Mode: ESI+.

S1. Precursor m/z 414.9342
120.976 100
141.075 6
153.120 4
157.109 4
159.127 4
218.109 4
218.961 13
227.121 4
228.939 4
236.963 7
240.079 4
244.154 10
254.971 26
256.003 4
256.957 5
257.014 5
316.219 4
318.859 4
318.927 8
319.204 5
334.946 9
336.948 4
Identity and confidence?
Likely inorganic or metal-containing ion. A better scan would help confirm this. Estimated probability 0.78. Eluted at 4.9 min.

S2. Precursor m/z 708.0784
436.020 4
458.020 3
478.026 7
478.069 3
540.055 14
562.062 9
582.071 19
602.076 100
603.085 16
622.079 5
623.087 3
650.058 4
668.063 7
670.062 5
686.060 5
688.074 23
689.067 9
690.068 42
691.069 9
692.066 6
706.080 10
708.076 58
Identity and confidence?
Losses from the precursor: H2O to 690.068, HF to 688.074. No confident formula. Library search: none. Eluted at 1.1 min.

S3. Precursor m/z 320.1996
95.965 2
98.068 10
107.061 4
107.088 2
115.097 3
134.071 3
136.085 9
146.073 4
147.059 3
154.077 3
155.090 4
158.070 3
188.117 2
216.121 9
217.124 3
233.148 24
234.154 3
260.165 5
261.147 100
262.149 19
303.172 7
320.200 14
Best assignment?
Ranked ion formulas (unconfirmed): C17H26N3O3+ 0.17. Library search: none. Eluted at 6.1 min.

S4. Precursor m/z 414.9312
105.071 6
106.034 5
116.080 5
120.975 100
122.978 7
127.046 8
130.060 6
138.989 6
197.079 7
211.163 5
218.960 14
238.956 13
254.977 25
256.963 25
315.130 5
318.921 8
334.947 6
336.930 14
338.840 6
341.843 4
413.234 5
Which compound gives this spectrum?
Likely inorganic or metal-containing ion. A better scan would help confirm this. Estimated probability 0.77. Eluted at 4.7 min.

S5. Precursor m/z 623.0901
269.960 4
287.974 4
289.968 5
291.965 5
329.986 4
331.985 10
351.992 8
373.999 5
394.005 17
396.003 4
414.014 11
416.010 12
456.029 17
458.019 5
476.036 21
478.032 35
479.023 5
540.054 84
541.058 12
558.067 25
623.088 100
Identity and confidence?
Ranked ion formulas (unconfirmed): C18H29N2O18P2+ 0.09. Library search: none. Eluted at 2.3 min.

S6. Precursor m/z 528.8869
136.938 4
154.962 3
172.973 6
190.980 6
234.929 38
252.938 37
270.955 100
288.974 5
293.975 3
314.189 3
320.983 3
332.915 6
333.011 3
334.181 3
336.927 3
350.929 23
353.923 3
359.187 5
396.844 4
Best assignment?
Likely inorganic or metal-containing ion. A better scan would help confirm this. Estimated probability 0.78. Eluted at 4.7 min.

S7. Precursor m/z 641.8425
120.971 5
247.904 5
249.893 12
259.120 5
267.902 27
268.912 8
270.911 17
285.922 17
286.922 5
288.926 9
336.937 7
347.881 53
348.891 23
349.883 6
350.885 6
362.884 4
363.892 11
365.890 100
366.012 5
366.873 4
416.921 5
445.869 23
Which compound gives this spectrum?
Likely inorganic or metal-containing ion. Estimated probability 0.80. Eluted at 4.8 min.

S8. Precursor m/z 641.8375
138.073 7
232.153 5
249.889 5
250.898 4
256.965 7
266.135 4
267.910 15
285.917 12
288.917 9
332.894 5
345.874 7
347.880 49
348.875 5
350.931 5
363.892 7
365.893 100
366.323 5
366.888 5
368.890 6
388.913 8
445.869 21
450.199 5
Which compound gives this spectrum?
Likely inorganic or metal-containing ion. Estimated probability 0.80. Eluted at 5.0 min.

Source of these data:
Species named by the depositors: Colostethus panamansis
Acquired on: maXis
Extract: ethyl acetate
Setting: dorsal skin
Medium: R2A broth
Dataset: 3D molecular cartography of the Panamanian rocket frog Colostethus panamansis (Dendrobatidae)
Tags: Colostethus panamansis, 3D molecular cartography, skin-associated bacteria
